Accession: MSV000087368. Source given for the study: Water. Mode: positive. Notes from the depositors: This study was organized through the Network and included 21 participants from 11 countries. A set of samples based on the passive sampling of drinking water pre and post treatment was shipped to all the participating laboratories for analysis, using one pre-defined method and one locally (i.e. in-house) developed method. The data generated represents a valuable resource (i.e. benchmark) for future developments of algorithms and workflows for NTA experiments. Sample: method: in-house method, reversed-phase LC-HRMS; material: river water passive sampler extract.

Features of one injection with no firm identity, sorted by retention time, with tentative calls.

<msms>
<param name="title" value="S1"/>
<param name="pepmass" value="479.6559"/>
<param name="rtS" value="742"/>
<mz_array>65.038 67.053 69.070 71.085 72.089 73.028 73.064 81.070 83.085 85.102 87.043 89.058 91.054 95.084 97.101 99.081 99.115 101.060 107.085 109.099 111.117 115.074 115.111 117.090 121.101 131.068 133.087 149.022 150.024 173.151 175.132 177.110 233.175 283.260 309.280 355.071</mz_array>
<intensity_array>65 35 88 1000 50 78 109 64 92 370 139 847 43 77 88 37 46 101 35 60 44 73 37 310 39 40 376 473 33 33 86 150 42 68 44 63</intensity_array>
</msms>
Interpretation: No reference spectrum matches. Formula: undetermined. Low-mass fragments fit 101.060 C5H9O2+, 97.101 C7H13+, 73.028 C3H5O2+, 69.070 C5H9+.

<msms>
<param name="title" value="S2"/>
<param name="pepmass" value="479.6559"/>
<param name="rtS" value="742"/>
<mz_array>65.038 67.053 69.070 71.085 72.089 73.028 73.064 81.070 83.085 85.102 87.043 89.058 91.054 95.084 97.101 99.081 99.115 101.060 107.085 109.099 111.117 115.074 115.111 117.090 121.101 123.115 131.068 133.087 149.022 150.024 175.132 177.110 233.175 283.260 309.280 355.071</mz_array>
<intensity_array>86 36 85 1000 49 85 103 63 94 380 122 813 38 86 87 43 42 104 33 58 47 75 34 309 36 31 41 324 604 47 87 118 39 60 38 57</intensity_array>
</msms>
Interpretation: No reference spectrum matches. Formula: undetermined. Low-mass fragments fit 101.060 C5H9O2+, 97.101 C7H13+, 73.028 C3H5O2+, 69.070 C5H9+.

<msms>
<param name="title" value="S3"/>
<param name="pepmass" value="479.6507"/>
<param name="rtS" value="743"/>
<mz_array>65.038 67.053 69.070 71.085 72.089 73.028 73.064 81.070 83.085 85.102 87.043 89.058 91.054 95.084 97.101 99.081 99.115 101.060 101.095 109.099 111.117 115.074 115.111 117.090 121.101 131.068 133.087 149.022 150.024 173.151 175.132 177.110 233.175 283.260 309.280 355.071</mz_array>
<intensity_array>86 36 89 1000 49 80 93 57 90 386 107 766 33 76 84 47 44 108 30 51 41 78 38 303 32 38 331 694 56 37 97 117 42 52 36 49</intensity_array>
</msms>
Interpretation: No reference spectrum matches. Formula: undetermined. Low-mass fragments fit 101.060 C5H9O2+, 97.101 C7H13+, 73.028 C3H5O2+, 69.070 C5H9+.

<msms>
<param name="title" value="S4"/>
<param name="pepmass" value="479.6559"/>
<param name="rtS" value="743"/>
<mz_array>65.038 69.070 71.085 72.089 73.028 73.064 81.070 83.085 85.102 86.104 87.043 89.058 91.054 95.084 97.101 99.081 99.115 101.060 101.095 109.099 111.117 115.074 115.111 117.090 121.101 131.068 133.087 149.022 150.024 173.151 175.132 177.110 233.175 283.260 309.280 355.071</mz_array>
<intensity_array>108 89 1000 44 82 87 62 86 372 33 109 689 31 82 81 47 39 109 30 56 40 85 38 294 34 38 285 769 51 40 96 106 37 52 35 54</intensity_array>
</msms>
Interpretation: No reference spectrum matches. Formula: undetermined. Low-mass fragments fit 101.060 C5H9O2+, 97.101 C7H13+, 73.028 C3H5O2+, 69.070 C5H9+.

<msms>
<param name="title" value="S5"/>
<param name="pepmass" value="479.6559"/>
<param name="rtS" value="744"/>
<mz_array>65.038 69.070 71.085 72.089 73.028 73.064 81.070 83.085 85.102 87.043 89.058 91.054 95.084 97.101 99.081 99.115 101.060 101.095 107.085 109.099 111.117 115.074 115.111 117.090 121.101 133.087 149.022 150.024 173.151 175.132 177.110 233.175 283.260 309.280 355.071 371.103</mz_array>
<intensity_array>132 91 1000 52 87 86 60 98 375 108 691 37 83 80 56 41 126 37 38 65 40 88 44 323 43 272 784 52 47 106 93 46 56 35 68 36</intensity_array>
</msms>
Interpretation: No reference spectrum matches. Formula: undetermined. Low-mass fragments fit 101.060 C5H9O2+, 99.081 C6H11O+, 97.101 C7H13+, 73.028 C3H5O2+, 69.070 C5H9+.

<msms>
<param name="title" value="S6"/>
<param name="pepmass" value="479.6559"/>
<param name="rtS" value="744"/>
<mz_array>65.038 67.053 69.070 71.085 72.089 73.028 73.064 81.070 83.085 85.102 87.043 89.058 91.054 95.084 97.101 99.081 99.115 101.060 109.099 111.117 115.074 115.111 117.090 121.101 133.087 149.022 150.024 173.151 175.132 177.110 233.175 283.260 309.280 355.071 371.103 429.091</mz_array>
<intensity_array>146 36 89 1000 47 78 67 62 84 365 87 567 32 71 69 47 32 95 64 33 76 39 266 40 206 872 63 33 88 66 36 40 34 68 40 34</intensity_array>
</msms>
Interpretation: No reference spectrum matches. Formula: undetermined. Low-mass fragments fit 101.060 C5H9O2+, 97.101 C7H13+, 73.028 C3H5O2+, 69.070 C5H9+.

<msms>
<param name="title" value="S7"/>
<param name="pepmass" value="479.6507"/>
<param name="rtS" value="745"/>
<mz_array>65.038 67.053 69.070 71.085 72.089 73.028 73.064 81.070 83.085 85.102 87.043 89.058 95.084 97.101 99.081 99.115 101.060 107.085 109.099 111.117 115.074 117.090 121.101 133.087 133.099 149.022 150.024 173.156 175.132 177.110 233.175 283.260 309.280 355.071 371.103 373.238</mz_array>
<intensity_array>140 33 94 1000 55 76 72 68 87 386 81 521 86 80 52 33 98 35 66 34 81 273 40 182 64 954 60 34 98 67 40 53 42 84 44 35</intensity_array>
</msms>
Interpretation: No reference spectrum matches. Formula: undetermined. Low-mass fragments fit 101.060 C5H9O2+, 99.081 C6H11O+, 97.101 C7H13+, 73.028 C3H5O2+, 69.070 C5H9+.

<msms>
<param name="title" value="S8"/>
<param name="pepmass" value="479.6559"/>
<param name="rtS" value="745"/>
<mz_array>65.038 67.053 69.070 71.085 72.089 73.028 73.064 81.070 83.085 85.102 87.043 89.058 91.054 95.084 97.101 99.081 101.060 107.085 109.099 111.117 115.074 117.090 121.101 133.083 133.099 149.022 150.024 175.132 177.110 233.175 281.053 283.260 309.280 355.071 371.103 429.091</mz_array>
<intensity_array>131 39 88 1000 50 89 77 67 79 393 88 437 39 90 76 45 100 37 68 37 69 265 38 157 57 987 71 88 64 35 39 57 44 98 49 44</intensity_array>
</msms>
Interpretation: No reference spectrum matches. Formula: undetermined. Low-mass fragments fit 101.060 C5H9O2+, 97.101 C7H13+, 73.028 C3H5O2+, 69.070 C5H9+.

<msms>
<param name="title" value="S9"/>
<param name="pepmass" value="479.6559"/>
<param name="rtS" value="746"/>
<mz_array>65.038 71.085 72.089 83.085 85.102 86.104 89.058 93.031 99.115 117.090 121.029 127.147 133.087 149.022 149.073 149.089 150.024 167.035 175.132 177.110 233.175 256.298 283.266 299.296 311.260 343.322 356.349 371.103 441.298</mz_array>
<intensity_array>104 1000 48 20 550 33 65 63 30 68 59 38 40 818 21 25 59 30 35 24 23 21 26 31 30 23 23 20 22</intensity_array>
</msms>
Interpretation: Likely siloxane background ion. This scan alone may not settle the call. Confidence 0.92.

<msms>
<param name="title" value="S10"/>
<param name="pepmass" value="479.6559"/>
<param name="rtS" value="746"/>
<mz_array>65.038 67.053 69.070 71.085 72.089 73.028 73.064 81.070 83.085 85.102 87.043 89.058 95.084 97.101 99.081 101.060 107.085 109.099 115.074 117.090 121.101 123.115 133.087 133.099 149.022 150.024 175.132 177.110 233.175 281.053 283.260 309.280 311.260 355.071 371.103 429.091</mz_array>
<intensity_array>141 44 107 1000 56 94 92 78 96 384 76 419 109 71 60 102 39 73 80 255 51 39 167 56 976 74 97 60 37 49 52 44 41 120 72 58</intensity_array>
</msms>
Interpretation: Likely siloxane background ion. This scan alone may not settle the call. Confidence 0.92.

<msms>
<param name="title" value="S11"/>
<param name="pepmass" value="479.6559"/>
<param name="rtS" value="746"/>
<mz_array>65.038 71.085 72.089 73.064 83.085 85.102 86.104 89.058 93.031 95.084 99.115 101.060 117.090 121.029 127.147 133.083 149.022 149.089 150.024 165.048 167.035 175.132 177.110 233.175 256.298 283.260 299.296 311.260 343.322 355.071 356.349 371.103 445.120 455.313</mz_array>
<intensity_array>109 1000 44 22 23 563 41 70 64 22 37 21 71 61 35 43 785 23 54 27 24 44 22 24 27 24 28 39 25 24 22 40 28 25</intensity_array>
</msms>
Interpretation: Likely siloxane background ion. This scan alone may not settle the call. Confidence 0.91.

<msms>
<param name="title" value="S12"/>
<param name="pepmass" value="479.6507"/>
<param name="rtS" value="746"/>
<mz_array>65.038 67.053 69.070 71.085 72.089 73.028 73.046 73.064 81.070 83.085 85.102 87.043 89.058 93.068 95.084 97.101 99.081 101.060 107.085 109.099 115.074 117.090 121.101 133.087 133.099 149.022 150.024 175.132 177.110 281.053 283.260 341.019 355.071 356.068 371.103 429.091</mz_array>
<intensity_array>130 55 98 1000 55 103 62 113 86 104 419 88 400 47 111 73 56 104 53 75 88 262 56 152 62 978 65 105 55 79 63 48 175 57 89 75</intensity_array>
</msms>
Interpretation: Likely siloxane background ion. This scan alone may not settle the call. Confidence 0.88.

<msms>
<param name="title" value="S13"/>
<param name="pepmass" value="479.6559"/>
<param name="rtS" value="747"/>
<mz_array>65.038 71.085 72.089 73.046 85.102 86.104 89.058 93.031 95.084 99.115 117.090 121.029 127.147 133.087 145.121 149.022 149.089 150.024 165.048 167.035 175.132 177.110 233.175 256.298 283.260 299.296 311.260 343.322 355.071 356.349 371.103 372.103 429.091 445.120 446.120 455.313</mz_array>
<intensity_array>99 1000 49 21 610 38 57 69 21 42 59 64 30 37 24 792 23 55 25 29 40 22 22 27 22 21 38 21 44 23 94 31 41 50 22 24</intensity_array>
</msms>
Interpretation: Likely siloxane background ion. This scan alone may not settle the call. Confidence 0.91.

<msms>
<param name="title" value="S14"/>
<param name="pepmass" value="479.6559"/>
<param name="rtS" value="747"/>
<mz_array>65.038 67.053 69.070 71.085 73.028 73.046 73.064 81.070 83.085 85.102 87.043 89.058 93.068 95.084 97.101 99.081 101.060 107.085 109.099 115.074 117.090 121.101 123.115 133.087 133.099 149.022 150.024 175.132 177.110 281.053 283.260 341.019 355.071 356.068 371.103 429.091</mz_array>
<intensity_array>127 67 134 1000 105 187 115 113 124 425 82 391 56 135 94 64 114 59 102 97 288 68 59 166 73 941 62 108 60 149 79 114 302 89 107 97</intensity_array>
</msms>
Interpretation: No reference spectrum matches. Formula: undetermined. Low-mass fragments fit 121.101 C9H13+, 107.085 C8H11+, 101.060 C5H9O2+, 99.081 C6H11O+, 97.101 C7H13+, 73.028 C3H5O2+, 69.070 C5H9+.

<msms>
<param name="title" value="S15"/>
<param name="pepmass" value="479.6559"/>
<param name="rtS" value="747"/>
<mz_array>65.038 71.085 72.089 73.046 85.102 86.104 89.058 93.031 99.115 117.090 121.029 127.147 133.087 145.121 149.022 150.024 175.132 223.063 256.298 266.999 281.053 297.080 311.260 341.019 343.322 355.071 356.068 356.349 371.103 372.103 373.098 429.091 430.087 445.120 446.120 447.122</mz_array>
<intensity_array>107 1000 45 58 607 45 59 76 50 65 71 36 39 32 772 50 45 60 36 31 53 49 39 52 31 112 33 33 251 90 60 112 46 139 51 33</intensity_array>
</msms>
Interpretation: Likely siloxane background ion. This scan alone may not settle the call. Confidence 0.93.

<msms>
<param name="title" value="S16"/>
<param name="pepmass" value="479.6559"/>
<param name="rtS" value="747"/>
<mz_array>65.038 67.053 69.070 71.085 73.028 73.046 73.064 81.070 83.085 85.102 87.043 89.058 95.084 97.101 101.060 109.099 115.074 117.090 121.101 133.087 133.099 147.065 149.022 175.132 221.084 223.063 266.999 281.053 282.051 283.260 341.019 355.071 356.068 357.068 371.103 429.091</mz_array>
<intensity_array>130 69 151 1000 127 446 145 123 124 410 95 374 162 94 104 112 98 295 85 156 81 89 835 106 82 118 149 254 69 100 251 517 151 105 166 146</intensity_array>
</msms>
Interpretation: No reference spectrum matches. Formula: undetermined. Low-mass fragments fit 147.065 C6H11O4+, 121.101 C9H13+, 101.060 C5H9O2+, 97.101 C7H13+, 73.028 C3H5O2+, 69.070 C5H9+.
